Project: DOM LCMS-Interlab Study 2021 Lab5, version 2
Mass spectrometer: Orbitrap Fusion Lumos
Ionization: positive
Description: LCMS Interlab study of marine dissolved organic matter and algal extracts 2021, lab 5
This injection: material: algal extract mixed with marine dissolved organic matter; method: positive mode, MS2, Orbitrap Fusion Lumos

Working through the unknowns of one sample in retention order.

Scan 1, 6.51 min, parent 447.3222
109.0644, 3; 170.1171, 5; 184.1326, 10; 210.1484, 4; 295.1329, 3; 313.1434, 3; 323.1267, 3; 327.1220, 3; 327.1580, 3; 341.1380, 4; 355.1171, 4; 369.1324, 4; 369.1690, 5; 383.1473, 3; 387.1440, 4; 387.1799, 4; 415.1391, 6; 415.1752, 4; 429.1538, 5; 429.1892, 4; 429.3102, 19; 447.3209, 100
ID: Best ion formula, uncertain: C26H43N2O4+. This scan alone may not settle the call.

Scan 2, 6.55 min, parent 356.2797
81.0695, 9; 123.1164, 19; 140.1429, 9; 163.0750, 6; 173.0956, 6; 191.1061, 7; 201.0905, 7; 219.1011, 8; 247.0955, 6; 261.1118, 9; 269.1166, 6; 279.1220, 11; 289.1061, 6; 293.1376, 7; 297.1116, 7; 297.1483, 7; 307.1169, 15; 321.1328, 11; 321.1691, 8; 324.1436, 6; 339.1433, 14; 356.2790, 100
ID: C20H38NO4+; most likely C20H37NO4 as [M+H]+. No structure assigned.

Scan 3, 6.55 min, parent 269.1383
107.0854, 22 "C8H11+"; 121.0646, 84 "C8H9O+"; 131.0854, 18 "C10H11+"; 133.0647, 20 "C9H9O+"; 135.0804, 35 "C9H11O+"; 149.0960, 34 "C10H13O+"; 153.0909, 50 "C9H13O2+"; 159.0804, 22 "C11H11O+"; 163.0752, 96 "C10H11O2+"; 177.0909, 100 "C11H13O2+"; 181.1010, 19; 191.1065, 23 "C12H15O2+"; 193.0858, 25 "C11H13O3+"; 195.1014, 63 "C11H15O3+"; 205.0858, 30 "C12H13O3+"; 209.0808, 19 "C11H13O4+"; 209.0959, 25; 209.1170, 34 "C12H17O3+"; 219.1014, 20 "C13H15O3+"; 237.0755, 22; 237.1119, 82 "C13H17O4+"; 269.1378, 30 "C14H21O5+ precursor"
ID: C14H21O5+; most likely C14H20O5 as [M+H]+. No structure assigned.

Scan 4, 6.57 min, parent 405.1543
211.1114, 11 "C15H15O+"; 239.1063, 12 "C16H15O2+"; 253.1223, 14 "C17H17O2+"; 257.1169, 12 "C16H17O3+"; 267.1013, 13 "C17H15O3+"; 281.1169, 14 "C18H17O3+"; 285.1119, 16 "C17H17O4+"; 299.1275, 19 "C18H19O4+"; 313.1068, 14 "C18H17O5+"; 313.1434, 13 "C19H21O4+"; 327.1223, 21 "C19H19O5+"; 327.1590, 18 "C20H23O4+"; 331.1539, 12 "C19H23O5+"; 345.1331, 21 "C19H21O6+"; 345.1700, 15; 359.1485, 14 "C20H23O6+"; 359.1853, 12; 373.1284, 18 "C20H21O7+"; 373.1650, 12; 387.1438, 18 "C21H23O7+"; 387.1800, 23; 405.1538, 100 "C21H25O8+ precursor"
ID: The ion is C21H25O8+.

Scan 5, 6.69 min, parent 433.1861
253.1221, 12 "C17H17O2+"; 269.1169, 11 "C17H17O3+"; 281.1171, 12 "C18H17O3+"; 285.1485, 11 "C18H21O3+"; 299.1277, 12 "C18H19O4+"; 309.1483, 11 "C20H21O3+"; 313.1434, 14 "C19H21O4+"; 323.1276, 13 "C20H19O4+"; 327.1223, 12 "C19H19O5+"; 327.1590, 14 "C20H23O4+"; 341.1383, 16 "C20H21O5+"; 355.1537, 24 "C21H23O5+"; 369.1693, 12 "C22H25O5+"; 373.1281, 14 "C20H21O7+"; 373.1649, 17; 383.1486, 12 "C22H23O6+"; 387.1802, 17 "C22H27O6+"; 401.1250, 11; 401.1604, 18; 415.1750, 28 "C23H27O7+"; 415.2113, 11; 433.1849, 100 "C23H29O8+ precursor"
ID: C23H29O8+; most likely C23H28O8 as [M+H]+. No structure assigned.

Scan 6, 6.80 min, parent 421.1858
94.0649, 24; 241.1221, 18 "C16H17O2+"; 269.1169, 22 "C17H17O3+"; 283.0961, 20; 283.1327, 25 "C18H19O3+"; 287.1275, 19 "C17H19O4+"; 301.1432, 20 "C18H21O4+"; 311.1276, 22 "C19H19O4+"; 315.1224, 20 "C18H19O5+"; 315.1589, 21 "C19H23O4+"; 325.1432, 21 "C20H21O4+"; 329.1383, 26 "C19H21O5+"; 343.1170, 25 "C19H19O6+"; 343.1537, 32 "C20H23O5+"; 361.1282, 23 "C19H21O7+"; 361.1645, 25 "C20H25O6+"; 371.1490, 23 "C21H23O6+"; 375.1803, 18 "C21H27O6+"; 389.1230, 18; 389.1600, 30; 403.1753, 35 "C22H27O7+"; 421.1850, 100 "C22H29O8+ precursor"
ID: C22H29O8+; most likely C22H28O8 as [M+H]+. No structure assigned.

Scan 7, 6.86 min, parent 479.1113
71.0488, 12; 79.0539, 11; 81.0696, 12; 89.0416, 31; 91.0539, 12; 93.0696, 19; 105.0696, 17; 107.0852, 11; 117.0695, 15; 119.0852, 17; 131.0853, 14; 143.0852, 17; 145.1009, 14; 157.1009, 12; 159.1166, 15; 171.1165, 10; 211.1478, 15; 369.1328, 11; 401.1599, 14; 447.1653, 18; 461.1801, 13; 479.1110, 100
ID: Small ions: 171.1165 C13H15+, 159.1166 C12H15+, 157.1009 C12H13+, 145.1009 C11H13+, 143.0852 C11H11+, 131.0853 C10H11+, 119.0852 C9H11+, 117.0695 C9H9+, 107.0852 C8H11+, 105.0696 C8H9+, 93.0696 C7H9+, 91.0539 C7H7+, 81.0696 C6H9+, 79.0539 C6H7+, 71.0488 C4H7O+. Commonly read as 91.0539 (benzyl or tropylium), though other structures fit.

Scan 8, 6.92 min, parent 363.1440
201.0907, 28 "C13H13O2+"; 215.1064, 32 "C14H15O2+"; 225.0908, 23 "C15H13O2+"; 229.1219, 32 "C15H17O2+"; 243.1012, 37 "C15H15O3+"; 243.1377, 25 "C16H19O2+"; 257.1169, 39 "C16H17O3+"; 257.1534, 23 "C17H21O2+"; 271.0962, 31 "C16H15O4+"; 271.1325, 33 "C17H19O3+"; 285.1117, 35 "C17H17O4+"; 285.1484, 36 "C18H21O3+"; 289.1067, 22 "C16H17O5+"; 299.1638, 23; 303.1223, 47 "C17H19O5+"; 303.1588, 33; 317.1383, 22 "C18H21O5+"; 317.1743, 24; 327.1588, 22; 331.1174, 32 "C18H19O6+"; 345.1693, 49; 363.1428, 100 "C19H23O7+ precursor"
ID: C19H23O7+; most likely C19H22O7 as [M+H]+. No structure assigned.

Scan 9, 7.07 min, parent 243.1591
91.0540, 36 "C7H7+"; 105.0696, 37 "C8H9+"; 119.0852, 39 "C9H11+"; 133.1009, 91 "C10H13+"; 143.0853, 41 "C11H11+"; 151.1115, 37 "C10H15O+"; 155.0853, 63 "C12H11+"; 159.0802, 32 "C11H11O+"; 161.0959, 47 "C11H13O+"; 161.1322, 32 "C12H17+"; 169.1009, 75; 173.0958, 36 "C12H13O+"; 179.1063, 60 "C11H15O2+"; 183.0801, 68; 183.1165, 100; 187.0749, 32; 197.0958, 46; 197.1321, 55; 201.0907, 36; 207.1376, 61 "C13H19O2+"; 215.1063, 64; 215.1427, 36
ID: C13H23O4+; most likely C13H22O4 as [M+H]+. No structure assigned.

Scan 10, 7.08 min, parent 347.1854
97.0642, 40 "C6H9O+"; 157.1004, 27 "C12H13+"; 185.0950, 29 "C13H13O+"; 199.1106, 36 "C14H15O+"; 213.0899, 35 "C14H13O2+"; 227.1053, 49 "C15H15O2+"; 241.1210, 47 "C16H17O2+"; 255.1003, 35; 255.1366, 35 "C17H19O2+"; 259.1316, 31 "C16H19O3+"; 269.1159, 53 "C17H17O3+"; 269.1523, 27 "C18H21O2+"; 273.1106, 36 "C16H17O4+"; 273.1469, 27 "C17H21O3+"; 287.1263, 69 "C17H19O4+"; 287.1629, 27 "C18H23O3+"; 301.1418, 51 "C18H21O4+"; 301.1779, 30; 315.1209, 38; 329.1365, 74; 329.1729, 41; 347.1834, 100 "C20H27O5+ precursor"
ID: The ion is C20H27O5+.

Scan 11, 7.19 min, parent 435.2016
288.2895, 28; 289.2929, 64; 297.1119, 21; 297.1483, 18 "C19H21O3+"; 311.1638, 18 "C20H23O3+"; 315.1222, 19 "C18H19O5+"; 315.1589, 22 "C19H23O4+"; 325.1431, 25 "C20H21O4+"; 329.1378, 18 "C19H21O5+"; 339.1591, 19 "C21H23O4+"; 343.1170, 21; 357.1331, 22 "C20H21O6+"; 357.1696, 30 "C21H25O5+"; 375.1434, 29 "C20H23O7+"; 375.1798, 23 "C21H27O6+"; 385.1643, 21 "C22H25O6+"; 389.1958, 17 "C22H29O6+"; 403.1381, 29; 403.1758, 25; 417.1537, 20; 417.1906, 34 "C23H29O7+"; 435.2002, 100 "C23H31O8+ precursor"
ID: C23H31O8+; most likely C23H30O8 as [M+H]+. No structure assigned.

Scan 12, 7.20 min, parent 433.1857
267.1377, 9 "C18H19O2+"; 281.1169, 10 "C18H17O3+"; 295.1326, 14 "C19H19O3+"; 313.1435, 10 "C19H21O4+"; 323.1275, 9 "C20H19O4+"; 327.1588, 12 "C20H23O4+"; 337.1428, 9 "C21H21O4+"; 341.1381, 11 "C20H21O5+"; 341.1746, 10 "C21H25O4+"; 355.1169, 9 "C20H19O6+"; 355.1535, 13 "C21H23O5+"; 359.1487, 10 "C20H23O6+"; 373.1277, 12 "C20H21O7+"; 373.1650, 18; 383.1488, 12 "C22H23O6+"; 387.1797, 13 "C22H27O6+"; 401.1238, 9; 401.1594, 18 "C22H25O7+"; 401.1970, 9; 415.1747, 22 "C23H27O7+"; 415.2102, 12; 433.1844, 100 "C23H29O8+ precursor"
ID: C23H29O8+; most likely C23H28O8 as [M+H]+. No structure assigned.

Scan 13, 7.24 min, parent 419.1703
239.1061, 11 "C16H15O2+"; 253.1217, 11 "C17H17O2+"; 271.1326, 11 "C17H19O3+"; 281.1168, 16 "C18H17O3+"; 299.1273, 17 "C18H19O4+"; 313.1429, 16 "C19H21O4+"; 327.1222, 16 "C19H19O5+"; 327.1588, 13 "C20H23O4+"; 341.1379, 21 "C20H21O5+"; 341.1745, 15 "C21H25O4+"; 355.1534, 12 "C21H23O5+"; 359.1485, 23 "C20H23O6+"; 359.1849, 13; 369.1331, 12 "C21H21O6+"; 369.1691, 11; 373.1644, 13 "C21H25O6+"; 373.2002, 11; 387.1438, 20 "C21H23O7+"; 387.1798, 17; 401.1595, 19 "C22H25O7+"; 401.1958, 24; 419.1688, 100 "C22H27O8+ precursor"
ID: The ion is C22H27O8+.

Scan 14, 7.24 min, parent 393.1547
213.0907, 23 "C14H13O2+"; 227.1065, 28 "C15H15O2+"; 241.1220, 25 "C16H17O2+"; 245.1167, 23 "C15H17O3+"; 255.1013, 29 "C16H15O3+"; 273.1120, 35 "C16H17O4+"; 283.1329, 22 "C18H19O3+"; 287.1274, 31 "C17H19O4+"; 301.1069, 26 "C17H17O5+"; 301.1432, 29 "C18H21O4+"; 315.1223, 35 "C18H19O5+"; 315.1588, 31 "C19H23O4+"; 319.1536, 23 "C18H23O5+"; 333.1328, 35 "C18H21O6+"; 333.1693, 33; 343.1540, 25; 347.1852, 24; 361.1280, 30 "C19H21O7+"; 361.1644, 37; 375.1437, 23 "C20H23O7+"; 375.1800, 39; 393.1533, 100 "C20H25O8+ precursor"
ID: C20H25O8+; most likely C20H24O8 as [M+H]+. No structure assigned.

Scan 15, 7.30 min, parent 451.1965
173.0958, 15 "C12H13O+"; 243.1014, 16 "C15H15O3+"; 253.1221, 15 "C17H17O2+"; 281.1170, 17; 299.1278, 19 "C18H19O4+"; 313.1067, 16; 313.1434, 20 "C19H21O4+"; 327.1228, 17; 327.1589, 17 "C20H23O4+"; 331.1537, 18 "C19H23O5+"; 341.1373, 15 "C20H21O5+"; 355.1539, 15 "C21H23O5+"; 359.1488, 21 "C20H23O6+"; 373.1646, 34 "C21H25O6+"; 377.1590, 17 "C20H25O7+"; 387.1799, 15 "C22H27O6+"; 391.1747, 21 "C21H27O7+"; 401.1591, 27 "C22H25O7+"; 419.1343, 24; 419.1699, 33 "C22H27O8+"; 433.1857, 33 "C23H29O8+"; 451.1950, 100 "C23H31O9+ precursor"
ID: The ion is C23H31O9+. This scan alone may not settle the call.

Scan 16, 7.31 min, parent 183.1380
55.0177, 62 "C3H3O+"; 55.0541, 29 "C4H7+"; 57.0333, 66 "C3H5O+"; 67.0540, 78 "C5H7+"; 79.0539, 65 "C6H7+"; 81.0696, 100 "C6H9+"; 91.0539, 34 "C7H7+"; 93.0696, 35 "C7H9+"; 95.0488, 29 "C6H7O+"; 95.0852, 82 "C7H11+"; 105.0696, 49 "C8H9+"; 107.0853, 66 "C8H11+"; 109.0645, 36 "C7H9O+"; 109.1009, 55 "C8H13+"; 111.0802, 40 "C7H11O+"; 113.9634, 81; 119.0852, 26 "C9H11+"; 123.0801, 60 "C8H11O+"; 123.1165, 32 "C9H15+"; 153.0697, 28; 155.0852, 54; 168.0930, 37
ID: C11H19O2+; most likely C11H18O2 as [M+H]+. No structure assigned.

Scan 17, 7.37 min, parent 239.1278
57.0333, 8 "C3H5O+"; 59.0490, 84 "C3H7O+"; 91.0540, 6 "C7H7+"; 95.0488, 6 "C6H7O+"; 105.0333, 100 "C7H5O+"; 105.0696, 8 "C8H9+"; 109.0646, 8 "C7H9O+"; 119.0853, 8 "C9H11+"; 123.0802, 6 "C8H11O+"; 133.1010, 8 "C10H13+"; 137.0595, 8 "C8H9O2+"; 137.0959, 8 "C9H13O+"; 151.0752, 8 "C9H11O2+"; 161.0960, 10 "C11H13O+"; 163.0752, 51 "C10H11O2+"; 165.0909, 10 "C10H13O2+"; 179.0701, 13 "C10H11O3+"; 179.1065, 14 "C11H15O2+"; 183.1166, 7; 207.1015, 9 "C12H15O3+"; 211.1117, 9; 239.1279, 10 "C13H19O4+ precursor"
ID: C13H19O4+; most likely C13H18O4 as [M+H]+. No structure assigned.

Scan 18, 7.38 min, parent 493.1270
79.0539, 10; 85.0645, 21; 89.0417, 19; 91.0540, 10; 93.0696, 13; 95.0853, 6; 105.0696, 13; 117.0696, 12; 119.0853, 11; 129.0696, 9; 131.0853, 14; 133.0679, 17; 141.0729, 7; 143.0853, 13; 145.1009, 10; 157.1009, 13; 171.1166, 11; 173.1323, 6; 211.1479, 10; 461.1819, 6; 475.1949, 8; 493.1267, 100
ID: Small ions: 173.1323 C13H17+, 171.1166 C13H15+, 157.1009 C12H13+, 145.1009 C11H13+, 143.0853 C11H11+, 131.0853 C10H11+, 129.0696 C10H9+, 119.0853 C9H11+, 117.0696 C9H9+, 105.0696 C8H9+, 95.0853 C7H11+, 93.0696 C7H9+, 91.0540 C7H7+, 85.0645 C5H9O+, 79.0539 C6H7+. Commonly read as 91.0540 (benzyl or tropylium), though other structures fit. Tentative formulas, best first: C22H25N2O9S+ 0.11.

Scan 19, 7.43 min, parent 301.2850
95.0852, 4; 143.0851, 5; 157.1008, 5; 169.1009, 5; 171.1165, 4; 185.0956, 6; 185.1320, 4; 195.1166, 4; 199.0750, 4; 199.1113, 7; 213.0907, 6; 213.1270, 7; 223.1112, 5; 227.1063, 8; 227.1425, 6; 240.2318, 100 "C15H30NO+"; 241.0854, 8; 241.1219, 16; 241.1581, 4; 255.1376, 6; 283.1323, 4; 301.2849, 8 "C17H37N2O2+ precursor"
ID: Best ion formula, uncertain: C17H37N2O2+. The call may need more than this one scan.
Chance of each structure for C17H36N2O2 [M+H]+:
- lauramidopropyl dimethylamine oxide, CCCCCCCCCCCC(=O)NCCC[N+](C)(C)[O-]: 0.17
- other: 0.83

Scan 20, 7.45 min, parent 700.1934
85.0287, 6 "C4H5O2+"; 103.0394, 54 "C4H7O3+"; 113.0239, 100 "C5H5O3+"; 131.0346, 8; 163.0611, 8; 243.0515, 40 "C13H9NO4+•"; 261.0622, 8; 293.0887, 6; 359.0634, 5; 391.0901, 10; 423.1167, 5
ID: Best ion formula, uncertain: C26H38NO21+. Class: Carboxylic acids and derivatives.

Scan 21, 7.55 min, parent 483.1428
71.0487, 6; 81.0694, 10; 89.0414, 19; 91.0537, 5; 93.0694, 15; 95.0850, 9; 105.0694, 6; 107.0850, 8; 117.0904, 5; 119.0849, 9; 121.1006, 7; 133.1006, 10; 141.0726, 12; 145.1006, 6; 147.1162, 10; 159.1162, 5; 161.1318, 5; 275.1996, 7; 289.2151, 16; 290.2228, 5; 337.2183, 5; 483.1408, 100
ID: Small ions: 161.1318 C12H17+, 159.1162 C12H15+, 147.1162 C11H15+, 145.1006 C11H13+, 133.1006 C10H13+, 121.1006 C9H13+, 119.0849 C9H11+, 117.0904 C6H13O2+, 107.0850 C8H11+, 105.0694 C8H9+, 95.0850 C7H11+, 93.0694 C7H9+, 91.0537 C7H7+, 81.0694 C6H9+, 71.0487 C4H7O+. Commonly read as 91.0537 (benzyl or tropylium), though other structures fit.

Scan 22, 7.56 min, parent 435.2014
269.1166, 17 "C17H17O3+"; 289.2928, 30; 297.1117, 17; 297.1482, 20 "C19H21O3+"; 311.1277, 14; 311.1637, 16 "C20H23O3+"; 315.1221, 14 "C18H19O5+"; 325.1067, 17; 325.1432, 17 "C20H21O4+"; 329.1377, 17 "C19H21O5+"; 329.1746, 15 "C20H25O4+"; 343.1534, 14 "C20H23O5+"; 357.1329, 16 "C20H21O6+"; 357.1696, 23 "C21H25O5+"; 375.1437, 19 "C20H23O7+"; 375.1796, 15 "C21H27O6+"; 385.1642, 19 "C22H25O6+"; 403.1388, 18; 403.1752, 27 "C22H27O7+"; 417.1542, 14; 417.1906, 32 "C23H29O7+"; 435.2005, 100 "C23H31O8+ precursor"
ID: C23H31O8+; most likely C23H30O8 as [M+H]+. No structure assigned.
